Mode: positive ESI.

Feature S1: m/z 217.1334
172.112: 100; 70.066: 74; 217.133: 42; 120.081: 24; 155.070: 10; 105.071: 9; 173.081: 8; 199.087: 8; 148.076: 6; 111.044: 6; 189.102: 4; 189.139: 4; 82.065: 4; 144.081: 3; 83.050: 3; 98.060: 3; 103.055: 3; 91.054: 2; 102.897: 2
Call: Likely formula C13H16N2O ([M+H]+, ion C13H17N2O+). Estimated probability 0.75. It comes off at 120 s.
Assigned peaks: 70.066: C4H8N+ (loss of C9H9NO) | 105.071: C8H9+ (loss of C5H8N2O) | 120.081: C8H10N+ (loss of C5H7NO) | 148.076: C9H10NO+ (loss of C4H7N) | 172.112: C12H14N+ (loss of CH3NO) | 189.102: C11H13N2O+ (loss of C2H4) | 189.139: C12H17N2+ (loss of CO) | 217.133: C13H17N2O+ (precursor)

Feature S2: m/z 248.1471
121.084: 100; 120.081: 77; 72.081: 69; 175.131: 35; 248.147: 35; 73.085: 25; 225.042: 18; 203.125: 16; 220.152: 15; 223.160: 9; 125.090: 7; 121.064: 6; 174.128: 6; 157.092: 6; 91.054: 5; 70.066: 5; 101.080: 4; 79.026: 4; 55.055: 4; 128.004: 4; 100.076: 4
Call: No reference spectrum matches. Formula: undetermined. Precursor loses CO to 220.152, CH3NO to 203.125. By mass alone: 174.128 C12H16N+, 120.081 C8H10N+, 91.054 C7H7+. Possible markers: 120.081 (phenylalanine immonium). It comes off at 122 s.

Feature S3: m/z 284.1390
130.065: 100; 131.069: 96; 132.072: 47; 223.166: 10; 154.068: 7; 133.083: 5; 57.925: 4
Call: [M+H]+ of C16H17N3O2; probably cyclo(L-Trp-L-Pro), O=C1NC(Cc2c[nH]c3ccccc23)C(=O)N2CCCC12 or a near isomer. Likely class: Carboxylic acids and derivatives. Estimated probability 0.89. It comes off at 131 s.
Assigned peaks: 130.065: C9H8N+ (loss of C7H10N2O2)
Ranked candidates for C16H17N3O2 [M+H]+: cyclo(L-Trp-L-Pro), O=C1NC(Cc2c[nH]c3ccccc23)C(=O)N2CCCC12: 89% | CC=C1C(=O)NC(Cc2c[nH]c3ccccc23)C(=O)N1C: 3% | other: 8%

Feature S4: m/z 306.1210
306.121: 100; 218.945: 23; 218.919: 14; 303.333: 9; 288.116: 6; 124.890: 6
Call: The ion is C16H17N3NaO2+. Another ion of the same compound would help confirm this. It comes off at 131 s.

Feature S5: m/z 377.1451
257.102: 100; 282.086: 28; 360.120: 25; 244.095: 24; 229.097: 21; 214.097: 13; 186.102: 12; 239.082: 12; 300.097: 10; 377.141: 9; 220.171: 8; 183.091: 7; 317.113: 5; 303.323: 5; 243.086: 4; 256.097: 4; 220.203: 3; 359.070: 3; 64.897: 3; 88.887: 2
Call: Likely Riboflavin, Cc1cc2nc3c(=O)[nH]c(=O)nc-3n(CC(O)C(O)C(O)CO)c2cc1C (C17H20N4O6, [M+H]+). Likely class: Pteridines and derivatives. Estimated probability 0.80. It comes off at 137 s.
Assigned peaks: 183.091: C12H11N2+ (loss of C5H10N2O6) | 186.102: C11H12N3+ (loss of C6H9NO6) | 214.097: C12H12N3O+ (loss of C5H9NO5) | 229.097: C13H13N2O2+ (loss of C4H8N2O4) | 239.082: C14H11N2O2+ (loss of C3H10N2O4) | 243.086: C11H15O6+ (loss of C6H6N4) | 257.102: C12H17O6+ (loss of C5H4N4) | 282.086: C12H14N2O6+• | 300.097: C15H14N3O4+ (loss of C2H7NO2) | 317.113: C16H17N2O5+ (loss of CH4N2O) | 360.120: C17H18N3O6+ (loss of NH3)
Ranked candidates for C17H20N4O6 [M+H]+: Riboflavin, Cc1cc2nc3c(=O)[nH]c(=O)nc-3n(CC(O)C(O)C(O)CO)c2cc1C: 80% | other: 20%

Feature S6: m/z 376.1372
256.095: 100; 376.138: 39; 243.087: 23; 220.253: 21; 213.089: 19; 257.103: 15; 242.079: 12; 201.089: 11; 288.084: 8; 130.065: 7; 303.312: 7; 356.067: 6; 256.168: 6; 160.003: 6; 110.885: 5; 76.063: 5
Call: Ion formula probably C18H17F3N5O+. Estimated probability 0.81. It comes off at 138 s.
Assigned peaks: 130.065: C9H8N+ | 201.089: C11H12F3+ (loss of C7H5N5O) | 213.089: C12H12F3+ (loss of C6H5N5O) | 242.079: C12H11F3NO+ (loss of C6H6N4) | 243.087: C12H12F3NO+• | 256.095: C13H13F3NO+ (loss of C5H4N4) | 257.103: C13H14F3NO+• | 376.138: C18H17F3N5O+ (precursor)

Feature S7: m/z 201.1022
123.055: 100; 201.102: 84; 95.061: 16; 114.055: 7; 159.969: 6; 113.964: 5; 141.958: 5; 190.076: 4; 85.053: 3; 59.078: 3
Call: Likely formula C12H12N2O ([M+H]+, ion C12H13N2O+). A better scan would help confirm this. Estimated probability 0.79. It comes off at 149 s.
Assigned peaks: 95.061: C5H7N2+ (loss of C7H6O) | 123.055: C6H7N2O+ (loss of C6H6) | 201.102: C12H13N2O+ (precursor)
Ranked candidates for C12H12N2O [M+H]+: 3-benzyl-5-methyl-1H-pyrazin-2-one, Cc1c[nH]c(=O)c(Cc2ccccc2)n1: 12% | 3-amino-4-benzyl-1H-pyridin-2-one, Nc1c(Cc2ccccc2)cc[nH]c1=O: 4% | other: 84%

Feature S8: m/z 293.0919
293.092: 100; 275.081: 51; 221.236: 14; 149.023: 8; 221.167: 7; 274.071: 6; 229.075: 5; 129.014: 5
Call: Likely formula C17H12N2O3 ([M+H]+, ion C17H13N2O3+). Estimated probability 0.87. It comes off at 150 s.
Assigned peaks: 149.023: C8H5O3+ (loss of C9H8N2) | 275.081: C17H11N2O2+ (loss of H2O) | 293.092: C17H13N2O3+ (precursor)
Ranked candidates for C17H12N2O3 [M+H]+: 3-hydroxy-4-phenyldiazenylnaphthalene-2-carboxylic acid, O=C(O)c1cc2ccccc2c(N=Nc2ccccc2)c1O: 20% | 2-[(4-hydroxynaphthalen-1-yl)diazenyl]benzoic acid, O=C(O)c1ccccc1N=Nc1ccc(O)c2ccccc12: 3% | other: 77%

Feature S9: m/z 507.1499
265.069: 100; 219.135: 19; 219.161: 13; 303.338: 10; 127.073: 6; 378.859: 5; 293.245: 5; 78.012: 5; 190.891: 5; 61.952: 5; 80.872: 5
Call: Likely lumichrome, Cc1cc2nc3[nH]c(=O)[nH]c(=O)c3nc2cc1C (C12H10N4O2, [2M+Na]+). Likely class: Pteridines and derivatives. Another ion of the same compound would help confirm this. Estimated probability 0.88. It comes off at 152 s.
Assigned peaks: 265.069: C12H10N4NaO2+

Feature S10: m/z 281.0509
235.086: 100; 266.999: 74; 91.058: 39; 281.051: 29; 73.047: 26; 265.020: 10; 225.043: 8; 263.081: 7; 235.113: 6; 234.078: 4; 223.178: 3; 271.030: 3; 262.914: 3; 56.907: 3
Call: Likely siloxane background ion. Estimated probability 0.95. It comes off at 156 s.

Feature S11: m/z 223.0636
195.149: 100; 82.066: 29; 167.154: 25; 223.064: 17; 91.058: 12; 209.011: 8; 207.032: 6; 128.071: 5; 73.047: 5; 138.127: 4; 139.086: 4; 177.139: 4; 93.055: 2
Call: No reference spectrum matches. Formula: undetermined. By mass alone: 82.066 C5H8N+. It comes off at 161 s.

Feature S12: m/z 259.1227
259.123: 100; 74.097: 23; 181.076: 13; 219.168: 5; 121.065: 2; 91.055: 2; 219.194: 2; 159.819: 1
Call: Likely formula C18H14N2 ([M+H]+, ion C18H15N2+). It comes off at 163 s.

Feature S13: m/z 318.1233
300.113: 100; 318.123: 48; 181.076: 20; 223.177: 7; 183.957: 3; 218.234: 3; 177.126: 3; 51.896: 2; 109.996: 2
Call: Ion formula probably C19H16N3O2+. Estimated probability 0.80. It comes off at 178 s.
Assigned peaks: 181.076: C12H9N2+ (loss of C7H7NO2) | 300.113: C19H14N3O+ (loss of H2O) | 318.123: C19H16N3O2+ (precursor)

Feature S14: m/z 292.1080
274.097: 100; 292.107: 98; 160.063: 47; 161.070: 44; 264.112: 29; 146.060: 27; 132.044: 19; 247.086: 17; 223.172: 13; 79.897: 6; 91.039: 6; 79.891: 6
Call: Likely formula C17H13N3O2 ([M+H]+, ion C17H14N3O2+). Likely class: Diazanaphthalenes. Estimated probability 0.97. It comes off at 183 s.
Assigned peaks: 132.044: C8H6NO+ (loss of C9H8N2O) | 146.060: C9H8NO+ (loss of C8H6N2O) | 160.063: C9H8N2O+• | 161.070: C9H9N2O+ (loss of C8H5NO) | 247.086: C16H11N2O+ (loss of CH3NO) | 264.112: C16H14N3O+ (loss of CO) | 292.107: C17H14N3O2+ (precursor)
Ranked candidates for C17H13N3O2 [M+H]+: O=C1Nc2ccccc2C1Cc1nc2ccccc2c(=O)[nH]1 (in silico): 16% | O=c1c2ccccc2nc2n1C1Nc3ccccc3C1(O)C2: 5% | other: 79%

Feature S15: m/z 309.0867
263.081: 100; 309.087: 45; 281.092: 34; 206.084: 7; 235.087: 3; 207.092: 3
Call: Likely Flazin, O=C(O)c1cc2c([nH]c3ccccc32)c(-c2ccc(CO)o2)n1 (C17H12N2O4, [M+H]+). Estimated probability 0.76. It comes off at 191 s.
Assigned peaks: 263.081: C16H11N2O2+ (loss of CH2O2) | 281.092: C16H13N2O3+ (loss of CO) | 309.087: C17H13N2O4+ (precursor)
Ranked candidates for C17H12N2O4 [M+H]+: Flazin, O=C(O)c1cc2c([nH]c3ccccc32)c(-c2ccc(CO)o2)n1: 76% | other: 24%

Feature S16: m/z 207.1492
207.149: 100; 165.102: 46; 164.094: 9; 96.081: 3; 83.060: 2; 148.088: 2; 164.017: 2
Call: Likely formula C12H18N2O ([M+H]+, ion C12H19N2O+). Estimated probability 0.70. It comes off at 198 s.
Assigned peaks: 83.060: C4H7N2+ (loss of C8H12O) | 96.081: C6H10N+ (loss of C6H9NO) | 164.094: C9H12N2O+• | 165.102: C9H13N2O+ (loss of C3H6) | 207.149: C12H19N2O+ (precursor)

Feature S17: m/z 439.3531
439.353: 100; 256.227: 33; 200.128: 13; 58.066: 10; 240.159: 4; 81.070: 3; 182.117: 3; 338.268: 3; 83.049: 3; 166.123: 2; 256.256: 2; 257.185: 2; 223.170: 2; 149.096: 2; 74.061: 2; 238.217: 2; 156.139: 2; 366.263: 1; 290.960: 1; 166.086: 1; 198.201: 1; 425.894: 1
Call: [M+H]+ of C25H46N2O4; best candidate, uncertain: CC1(C)CC2(CC(C)(C)N1)OC1(CCCCCCCCCCC1)N(CC(O)CO)C2=O. Likely class: Azaspirodecane derivatives. Estimated probability 0.62. It comes off at 208 s.
Assigned peaks: 58.066: C3H8N+ | 74.061: C3H8NO+ | 81.070: C6H9+ | 83.049: C5H7O+ | 149.096: C10H13O+ | 156.139: C9H18NO+ | 166.123: C10H16NO+ | 182.117: C10H16NO2+ | 200.128: C10H18NO3+ | 223.170: C14H23O2+ | 238.217: C15H28NO+ | 240.159: C13H22NO3+ (loss of C12H25NO) | 256.227: C15H30NO2+ (loss of C10H17NO2) | 439.353: C25H47N2O4+ (precursor)
Ranked candidates for C25H46N2O4 [M+H]+: CC1(C)CC2(CC(C)(C)N1)OC1(CCCCCCCCCCC1)N(CC(O)CO)C2=O: 62% | other: 38%

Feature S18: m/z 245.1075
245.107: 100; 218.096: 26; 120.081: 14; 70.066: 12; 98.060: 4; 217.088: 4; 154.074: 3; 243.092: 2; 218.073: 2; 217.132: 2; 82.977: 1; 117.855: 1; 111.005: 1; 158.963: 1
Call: Likely formula C17H12N2 ([M+H]+, ion C17H13N2+). It comes off at 218 s.

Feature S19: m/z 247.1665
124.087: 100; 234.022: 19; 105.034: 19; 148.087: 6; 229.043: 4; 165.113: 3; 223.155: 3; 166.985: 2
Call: Ion formula probably C12H19N6+. This spectrum alone may not be enough to confirm it. Estimated probability 0.83. It comes off at 220 s.
Assigned peaks: 124.087: C6H10N3+ (loss of C6H9N3) | 148.087: C8H10N3+ (loss of C4H9N3)

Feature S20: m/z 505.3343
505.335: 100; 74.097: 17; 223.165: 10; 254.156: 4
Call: The ion is C24H50NaO9+. Another ion of the same compound would help confirm this. It comes off at 224 s.

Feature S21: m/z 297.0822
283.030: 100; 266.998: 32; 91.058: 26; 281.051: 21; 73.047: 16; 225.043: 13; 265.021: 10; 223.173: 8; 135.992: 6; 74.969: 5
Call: Reads as iron adduct ion (FeC10H25O4S+). Estimated probability 0.68. It comes off at 233 s.

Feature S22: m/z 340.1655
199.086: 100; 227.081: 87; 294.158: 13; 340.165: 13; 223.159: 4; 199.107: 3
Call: [M+H]+ of C19H21N3O3; a weak lead is Cc1nc(C(=O)NC(CC(C)C)C(=O)O)cc2c1[nH]c1ccccc12 or something close to it. Likely class: Harmala alkaloids. Estimated probability 0.51. It comes off at 237 s.
Assigned peaks: 199.086: C12H11N2O+ (loss of C7H11NO2) | 227.081: C13H11N2O2+ (loss of C6H11NO) | 340.165: C19H22N3O3+ (precursor)
Ranked candidates for C19H21N3O3 [M+H]+: CCC(C)C(NC(=O)c1cc2c([nH]c3ccccc32)c(C)n1)C(=O)O: 30% | Cc1nc(C(=O)NC(CC(C)C)C(=O)O)cc2c1[nH]c1ccccc12: 30% | other: 40%

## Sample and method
MS platform: Q Exactive HF
Run type: medium control
Dataset: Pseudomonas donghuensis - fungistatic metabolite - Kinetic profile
